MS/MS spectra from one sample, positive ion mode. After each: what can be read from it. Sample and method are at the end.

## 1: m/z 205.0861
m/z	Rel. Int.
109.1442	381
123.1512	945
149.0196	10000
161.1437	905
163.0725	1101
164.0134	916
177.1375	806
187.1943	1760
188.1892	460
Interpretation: Ion formula probably C12H13O3+. This scan alone may not settle the call. Some main peaks are unassigned, so the spectrum may be mixed. Observed at 18.4 min.

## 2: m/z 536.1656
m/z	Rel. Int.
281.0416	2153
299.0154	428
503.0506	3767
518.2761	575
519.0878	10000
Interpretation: Reads as siloxane background ion. This scan alone may not settle the call. Confidence 0.93. Observed at 18.5 min.

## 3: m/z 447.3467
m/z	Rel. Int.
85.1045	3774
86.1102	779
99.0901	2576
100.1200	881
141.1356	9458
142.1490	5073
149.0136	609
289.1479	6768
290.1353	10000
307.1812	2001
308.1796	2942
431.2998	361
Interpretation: Ion formula probably C28H47O4+. This scan alone may not settle the call. Some main peaks are unassigned, so the spectrum may be mixed. Observed at 18.6 min.

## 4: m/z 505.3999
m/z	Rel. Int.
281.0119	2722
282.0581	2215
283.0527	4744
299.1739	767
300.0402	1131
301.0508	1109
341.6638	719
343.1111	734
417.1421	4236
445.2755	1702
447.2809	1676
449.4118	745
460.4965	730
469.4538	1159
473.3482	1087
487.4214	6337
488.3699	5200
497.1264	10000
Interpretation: Ion formula probably C30H53N2O4+. This scan alone may not settle the call. Some main peaks are unassigned, so the spectrum may be mixed. Observed at 18.6 min.

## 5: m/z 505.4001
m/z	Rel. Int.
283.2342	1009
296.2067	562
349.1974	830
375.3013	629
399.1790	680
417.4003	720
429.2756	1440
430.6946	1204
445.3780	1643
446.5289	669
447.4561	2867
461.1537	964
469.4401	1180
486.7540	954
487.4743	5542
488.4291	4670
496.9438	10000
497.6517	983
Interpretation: Ion formula probably C30H53N2O4+. This scan alone may not settle the call. Observed at 18.7 min.

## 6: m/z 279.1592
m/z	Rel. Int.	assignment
149.0235	10000	C8H5O3+
279.1562	847
Interpretation: [M+H]+ of C16H22O4; a weak lead is Dibutyl phthalate, CCCCOC(=O)c1ccccc1C(=O)OCCCC or something close to it. Class: Benzene and substituted derivatives. Confidence 0.52. Observed at 18.8 min.
Ranked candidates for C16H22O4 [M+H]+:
  Dibutyl phthalate, CCCCOC(=O)c1ccccc1C(=O)OCCCC 52%
  Diisobutyl phthalate, CC(C)COC(=O)c1ccccc1C(=O)OCC(C)C 7%
  Octyl hydrogen phthalate, CCCCCCCCOC(=O)c1ccccc1C(=O)O 5%
  not listed 36%

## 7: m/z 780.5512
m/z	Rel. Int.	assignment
146.9821	9238	C2H5NaO4P+
184.0737	684
465.2386	532	C23H39NaO6P+
575.5043	4851	C37H67O4+
597.4866	10000
721.4798	2703	C39H71NaO8P+
780.5561	900	C42H80NNaO8P+ precursor
Interpretation: C42H80NNaO8P+; most likely C42H80NO8P as [M+Na]+. No structure assigned. Class: Glycerophospholipids. Confidence 0.83. Observed at 18.9 min.

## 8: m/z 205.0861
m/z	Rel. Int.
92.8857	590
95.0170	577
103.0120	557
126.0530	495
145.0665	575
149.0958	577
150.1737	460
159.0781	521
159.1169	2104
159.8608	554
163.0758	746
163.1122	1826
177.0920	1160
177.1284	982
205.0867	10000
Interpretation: Ion formula probably C12H13O3+. Observed at 19.0 min.

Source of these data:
Mass spectrometer: LTQ Velos ETD
Method: LC-MS/MS lipidomics, positive mode
Run type: pooled QC
Data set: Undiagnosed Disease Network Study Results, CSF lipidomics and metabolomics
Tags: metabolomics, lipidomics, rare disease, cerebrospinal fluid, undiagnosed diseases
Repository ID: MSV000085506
